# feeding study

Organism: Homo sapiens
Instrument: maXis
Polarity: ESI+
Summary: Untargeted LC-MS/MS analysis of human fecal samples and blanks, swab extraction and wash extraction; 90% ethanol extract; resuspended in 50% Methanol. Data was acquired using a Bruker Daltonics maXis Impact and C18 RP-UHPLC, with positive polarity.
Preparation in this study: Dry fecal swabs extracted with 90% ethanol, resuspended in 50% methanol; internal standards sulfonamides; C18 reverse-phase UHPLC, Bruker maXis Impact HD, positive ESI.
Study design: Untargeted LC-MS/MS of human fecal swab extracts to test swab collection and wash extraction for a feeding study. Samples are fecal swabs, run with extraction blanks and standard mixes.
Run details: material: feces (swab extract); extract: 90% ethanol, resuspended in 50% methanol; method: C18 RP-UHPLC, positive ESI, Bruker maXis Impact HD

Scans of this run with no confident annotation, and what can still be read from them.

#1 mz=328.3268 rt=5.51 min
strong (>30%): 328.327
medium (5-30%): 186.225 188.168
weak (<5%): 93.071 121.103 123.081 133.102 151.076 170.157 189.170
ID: By mass alone: 121.103 C9H13+, 93.071 C7H9+. No formula scored well. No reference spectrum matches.

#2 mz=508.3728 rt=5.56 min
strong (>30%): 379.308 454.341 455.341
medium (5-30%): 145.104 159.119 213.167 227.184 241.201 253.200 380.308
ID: Losses from the precursor: 3 H2O to 454.341. No formula scored well. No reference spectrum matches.

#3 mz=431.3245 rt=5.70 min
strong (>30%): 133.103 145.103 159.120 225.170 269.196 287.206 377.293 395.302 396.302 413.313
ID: Losses from the precursor: H2O to 413.313, 2 H2O to 395.302, 3 H2O to 377.293. No formula scored well. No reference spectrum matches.

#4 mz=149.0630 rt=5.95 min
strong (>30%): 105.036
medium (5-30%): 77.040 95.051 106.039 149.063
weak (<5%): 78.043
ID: Tentative formulas, best first: C6H13O2S+ (score 0.49, explains 68%). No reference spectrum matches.

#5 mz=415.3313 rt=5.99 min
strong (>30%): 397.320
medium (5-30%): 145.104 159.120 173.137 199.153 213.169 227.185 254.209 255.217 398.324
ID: Losses from the precursor: H2O to 397.320. No formula scored well. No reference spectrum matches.

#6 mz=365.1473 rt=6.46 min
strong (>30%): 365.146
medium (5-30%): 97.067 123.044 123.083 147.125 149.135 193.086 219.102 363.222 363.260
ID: By mass alone: 147.125 C5H15N4O+. No formula scored well. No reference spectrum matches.

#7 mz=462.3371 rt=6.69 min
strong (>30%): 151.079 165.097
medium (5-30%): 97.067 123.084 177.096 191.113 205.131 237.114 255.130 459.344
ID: No formula scored well. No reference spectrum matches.

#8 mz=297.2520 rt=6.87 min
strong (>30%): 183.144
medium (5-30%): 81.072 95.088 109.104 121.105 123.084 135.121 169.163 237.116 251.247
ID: Losses from the precursor: CH2O2 to 251.247. No formula scored well. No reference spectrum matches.

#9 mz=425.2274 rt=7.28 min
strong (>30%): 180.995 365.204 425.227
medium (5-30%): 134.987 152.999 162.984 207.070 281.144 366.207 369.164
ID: Losses from the precursor: C4H8 to 369.164, C2H4O2 to 365.204. No formula scored well. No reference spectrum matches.

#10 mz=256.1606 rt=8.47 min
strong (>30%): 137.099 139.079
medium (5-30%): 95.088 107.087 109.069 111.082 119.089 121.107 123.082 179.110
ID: By mass alone: 107.087 C8H11+. No formula scored well. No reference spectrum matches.

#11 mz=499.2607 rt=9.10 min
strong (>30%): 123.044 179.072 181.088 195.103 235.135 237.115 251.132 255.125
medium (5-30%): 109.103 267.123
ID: By mass alone: 109.103 C8H13+. No formula scored well. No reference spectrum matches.

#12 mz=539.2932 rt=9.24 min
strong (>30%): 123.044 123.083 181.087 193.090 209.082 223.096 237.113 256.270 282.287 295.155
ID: No formula scored well. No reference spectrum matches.

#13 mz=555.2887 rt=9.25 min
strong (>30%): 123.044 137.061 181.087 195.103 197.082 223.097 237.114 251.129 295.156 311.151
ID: No formula scored well. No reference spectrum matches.

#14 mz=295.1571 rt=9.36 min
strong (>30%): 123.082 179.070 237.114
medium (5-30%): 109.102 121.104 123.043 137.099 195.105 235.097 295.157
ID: By mass alone: 109.102 C8H13+. No formula scored well. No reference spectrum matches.

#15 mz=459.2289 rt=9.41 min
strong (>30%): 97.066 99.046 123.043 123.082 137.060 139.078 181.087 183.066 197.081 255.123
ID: By mass alone: 97.066 C6H9O+. Tentative formulas, best first: C28H31N2O4+ (score 0.24, explains 90%). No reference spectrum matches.

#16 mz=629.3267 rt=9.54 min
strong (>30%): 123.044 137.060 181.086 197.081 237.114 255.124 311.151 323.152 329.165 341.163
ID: Tentative formulas, best first: C28H54O13P+ (score 0.14, explains 100%). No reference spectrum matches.

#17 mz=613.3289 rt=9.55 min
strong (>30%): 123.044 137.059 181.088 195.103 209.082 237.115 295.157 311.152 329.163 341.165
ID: Tentative formulas, best first: C35H50O7P+ (score 0.24, explains 92%). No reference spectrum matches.

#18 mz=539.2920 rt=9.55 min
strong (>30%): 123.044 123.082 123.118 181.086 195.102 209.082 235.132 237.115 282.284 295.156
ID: By mass alone: 123.118 C9H15+. No formula scored well. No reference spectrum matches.

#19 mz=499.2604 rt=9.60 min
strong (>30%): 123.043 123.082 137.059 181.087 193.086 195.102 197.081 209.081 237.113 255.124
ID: No formula scored well. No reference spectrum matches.

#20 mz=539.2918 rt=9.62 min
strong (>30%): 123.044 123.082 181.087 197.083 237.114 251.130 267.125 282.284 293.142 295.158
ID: No formula scored well. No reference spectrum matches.

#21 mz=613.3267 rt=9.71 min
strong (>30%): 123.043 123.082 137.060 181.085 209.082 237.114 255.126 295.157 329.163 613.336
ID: No formula scored well. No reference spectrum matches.

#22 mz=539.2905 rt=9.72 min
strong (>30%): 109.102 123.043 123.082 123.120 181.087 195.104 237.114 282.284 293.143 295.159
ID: By mass alone: 109.102 C8H13+. No formula scored well. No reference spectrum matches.

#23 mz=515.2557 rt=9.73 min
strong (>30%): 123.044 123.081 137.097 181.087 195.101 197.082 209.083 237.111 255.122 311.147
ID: By mass alone: 137.097 C9H13O+. No formula scored well. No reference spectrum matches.

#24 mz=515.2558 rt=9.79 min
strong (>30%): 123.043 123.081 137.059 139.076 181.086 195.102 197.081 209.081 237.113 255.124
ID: No formula scored well. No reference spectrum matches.

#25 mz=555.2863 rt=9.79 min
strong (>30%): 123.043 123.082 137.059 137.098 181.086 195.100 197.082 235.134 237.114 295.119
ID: No formula scored well. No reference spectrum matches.

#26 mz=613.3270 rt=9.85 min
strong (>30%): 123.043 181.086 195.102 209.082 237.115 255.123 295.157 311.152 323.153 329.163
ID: No formula scored well. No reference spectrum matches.

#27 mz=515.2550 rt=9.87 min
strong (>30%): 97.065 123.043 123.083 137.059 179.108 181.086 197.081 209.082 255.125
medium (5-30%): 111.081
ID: No formula scored well. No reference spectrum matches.

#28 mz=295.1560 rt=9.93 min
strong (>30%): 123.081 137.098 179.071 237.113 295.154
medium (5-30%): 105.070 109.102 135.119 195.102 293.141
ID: By mass alone: 109.102 C8H13+, 105.070 C8H9+. No formula scored well. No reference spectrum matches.

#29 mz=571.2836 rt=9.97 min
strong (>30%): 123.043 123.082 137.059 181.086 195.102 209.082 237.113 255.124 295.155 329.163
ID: No formula scored well. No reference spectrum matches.

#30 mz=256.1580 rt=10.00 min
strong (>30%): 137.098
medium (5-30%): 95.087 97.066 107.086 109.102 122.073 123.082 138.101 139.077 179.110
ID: By mass alone: 137.098 C9H13O+, 109.102 C8H13+, 107.086 C8H11+, 95.087 C7H11+. No formula scored well. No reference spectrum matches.

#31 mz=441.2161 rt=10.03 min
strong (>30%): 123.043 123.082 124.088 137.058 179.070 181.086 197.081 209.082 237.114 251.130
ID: No formula scored well. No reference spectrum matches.

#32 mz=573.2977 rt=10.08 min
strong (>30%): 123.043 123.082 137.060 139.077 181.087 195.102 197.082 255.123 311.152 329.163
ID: No formula scored well. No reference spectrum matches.

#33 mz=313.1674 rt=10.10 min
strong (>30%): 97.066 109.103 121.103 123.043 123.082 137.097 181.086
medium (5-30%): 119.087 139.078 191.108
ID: Tentative composition C16H25O6+. The call may need more than this one scan.
Peak formulas, by exact mass: 97.066 = C6H9O+; 109.103 = C8H13+; 119.087 = C9H11+; 121.103 = C9H13+; 137.097 = C9H13O+; 181.086 = C10H13O3+; 191.108 = C12H15O2+

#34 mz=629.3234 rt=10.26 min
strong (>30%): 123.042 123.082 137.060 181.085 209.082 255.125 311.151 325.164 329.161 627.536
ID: No formula scored well. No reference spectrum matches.
